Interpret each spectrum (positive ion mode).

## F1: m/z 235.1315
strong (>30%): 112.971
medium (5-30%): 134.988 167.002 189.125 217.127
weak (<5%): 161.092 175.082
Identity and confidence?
The ion is C14H19O3+. A better scan would help confirm this. Some main peaks are unassigned, so the spectrum may be mixed. RT 413 s.

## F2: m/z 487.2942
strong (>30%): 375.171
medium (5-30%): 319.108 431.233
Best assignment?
[M+H]+ of C29H43O4P; best candidate, uncertain: CC(C)(C)c1cc2c(c(C(C)(C)C)c1)OP(=O)(O)Oc1c(cc(C(C)(C)C)cc1C(C)(C)C)C2. RT 414 s.
Peaks: 319.108: C17H20O4P+; 375.171: C21H28O4P+; 431.233: C25H36O4P+ (loss of C4H8)
Structure candidates for C29H43O4P [M+H]+, most likely first: 0.54 CC(C)(C)c1cc2c(c(C(C)(C)C)c1)OP(=O)(O)Oc1c(cc(C(C)(C)C)cc1C(C)(C)C)C2; 0.04 CC(C)(C)c1ccc2c(C(C)(C)C)c1Cc1c(C(C)(C)C)ccc(c1C(C)(C)C)OP(=O)(O)O2; 0.04 COP1(=O)Oc2c(cc(C(C)(C)C)cc2C(C)(C)C)-c2cc(C(C)(C)C)cc(C(C)(C)C)c2O1; 0.04 CC(C)(C)c1cc2c(c(C(C)(C)C)c1)Cc1c(cc(C(C)(C)C)cc1C(C)(C)C)OP(=O)(O)O2; 0.34 not listed

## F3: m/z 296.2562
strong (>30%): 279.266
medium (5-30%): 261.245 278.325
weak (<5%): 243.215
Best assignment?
The ion is C18H34NO2+. A better scan would help confirm this. Some main peaks are unassigned, so the spectrum may be mixed. RT 434 s.

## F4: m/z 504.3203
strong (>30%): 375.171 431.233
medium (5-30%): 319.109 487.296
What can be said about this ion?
Tentative composition C29H47NO4P+. RT 438 s.
Peaks: 319.109: C17H20O4P+; 375.171: C21H28O4P+; 431.233: C25H36O4P+ (loss of C4H11N); 487.296: C29H44O4P+ (loss of NH3)
Structure candidates for C29H43O4P [M+NH4]+, most likely first: 0.47 CC(C)(C)c1cc2c(c(C(C)(C)C)c1)OP(=O)(O)Oc1c(cc(C(C)(C)C)cc1C(C)(C)C)C2; 0.53 not listed

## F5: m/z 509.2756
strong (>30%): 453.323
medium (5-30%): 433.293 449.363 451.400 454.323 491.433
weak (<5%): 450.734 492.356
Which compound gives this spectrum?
The ion is C29H43NaO4P+. This ion alone may not settle the call. RT 440 s.

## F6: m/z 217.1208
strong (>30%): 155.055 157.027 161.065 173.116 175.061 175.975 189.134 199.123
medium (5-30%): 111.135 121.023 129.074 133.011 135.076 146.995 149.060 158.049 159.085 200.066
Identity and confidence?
Tentative composition C14H17O2+. A better scan would help confirm this. Some main peaks are unassigned, so the spectrum may be mixed. RT 441 s.

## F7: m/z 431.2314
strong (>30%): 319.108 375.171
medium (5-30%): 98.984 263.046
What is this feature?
Mass differences fit C4H8 to 375.171. Tentative formulas, best first: C25H36O4P+, score 0.34. RT 446 s.

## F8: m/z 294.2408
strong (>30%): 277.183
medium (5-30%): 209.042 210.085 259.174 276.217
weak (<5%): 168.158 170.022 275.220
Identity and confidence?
Tentative composition C18H32NO2+. This ion alone may not settle the call. Some main peaks are unassigned, so the spectrum may be mixed. RT 451 s.

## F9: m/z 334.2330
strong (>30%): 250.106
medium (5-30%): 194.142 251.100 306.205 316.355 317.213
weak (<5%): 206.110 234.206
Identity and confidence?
The ion is C18H33NNaO3+. This ion alone may not settle the call. Some main peaks are unassigned, so the spectrum may be mixed. RT 462 s.

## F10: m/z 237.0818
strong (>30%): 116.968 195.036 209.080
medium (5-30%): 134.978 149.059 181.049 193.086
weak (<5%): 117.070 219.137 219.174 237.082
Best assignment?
Likely calcium adduct ion: CaC8H21O3S+. RT 464 s.

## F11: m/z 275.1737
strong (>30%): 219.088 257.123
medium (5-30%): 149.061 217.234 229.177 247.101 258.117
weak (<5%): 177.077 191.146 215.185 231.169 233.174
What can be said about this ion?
Tentative composition C16H23N2O2+. This ion alone may not settle the call. Some main peaks are unassigned, so the spectrum may be mixed. RT 469 s.

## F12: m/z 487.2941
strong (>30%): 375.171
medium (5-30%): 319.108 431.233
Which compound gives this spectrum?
[M+H]+ of C29H43O4P; best candidate, uncertain: CC(C)(C)c1cc2c(c(C(C)(C)C)c1)OP(=O)(O)Oc1c(cc(C(C)(C)C)cc1C(C)(C)C)C2. Class: Organic phosphoric acids and derivatives. RT 475 s.
Peaks: 319.108: C17H20O4P+; 375.171: C21H28O4P+; 431.233: C25H36O4P+ (loss of C4H8)
Structure candidates for C29H43O4P [M+H]+, most likely first: 0.54 CC(C)(C)c1cc2c(c(C(C)(C)C)c1)OP(=O)(O)Oc1c(cc(C(C)(C)C)cc1C(C)(C)C)C2; 0.04 CC(C)(C)c1ccc2c(C(C)(C)C)c1Cc1c(C(C)(C)C)ccc(c1C(C)(C)C)OP(=O)(O)O2; 0.04 COP1(=O)Oc2c(cc(C(C)(C)C)cc2C(C)(C)C)-c2cc(C(C)(C)C)cc(C(C)(C)C)c2O1; 0.04 CC(C)(C)c1cc2c(c(C(C)(C)C)c1)Cc1c(cc(C(C)(C)C)cc1C(C)(C)C)OP(=O)(O)O2; 0.34 not listed

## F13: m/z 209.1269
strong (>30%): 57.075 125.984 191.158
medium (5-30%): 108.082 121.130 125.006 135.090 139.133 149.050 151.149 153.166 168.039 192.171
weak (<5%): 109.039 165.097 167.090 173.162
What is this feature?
The ion is C11H17N2O2+. A better scan would help confirm this. Some main peaks are unassigned, so the spectrum may be mixed. RT 489 s.

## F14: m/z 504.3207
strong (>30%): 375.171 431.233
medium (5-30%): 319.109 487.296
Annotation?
Tentative composition C29H47NO4P+. RT 500 s.
Peaks: 319.109: C17H20O4P+; 375.171: C21H28O4P+; 431.233: C25H36O4P+ (loss of C4H11N); 487.296: C29H44O4P+ (loss of NH3)
Structure candidates for C29H43O4P [M+NH4]+, most likely first: 0.47 CC(C)(C)c1cc2c(c(C(C)(C)C)c1)OP(=O)(O)Oc1c(cc(C(C)(C)C)cc1C(C)(C)C)C2; 0.53 not listed

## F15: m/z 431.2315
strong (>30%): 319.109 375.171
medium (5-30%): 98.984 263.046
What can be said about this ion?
Mass differences fit C4H8 to 375.171. Tentative formulas, best first: C25H36O4P+, score 0.33. RT 513 s.

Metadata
Organism: Homo sapiens
Acquired on: LTQ Orbitrap Velos
Preparation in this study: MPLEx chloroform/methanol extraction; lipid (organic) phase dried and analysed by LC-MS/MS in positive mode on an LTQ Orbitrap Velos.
Time: 7 hours
Material: Calu-3 2B4 cells
Treatment: mock infection
Method: lipidomics, positive mode
Study: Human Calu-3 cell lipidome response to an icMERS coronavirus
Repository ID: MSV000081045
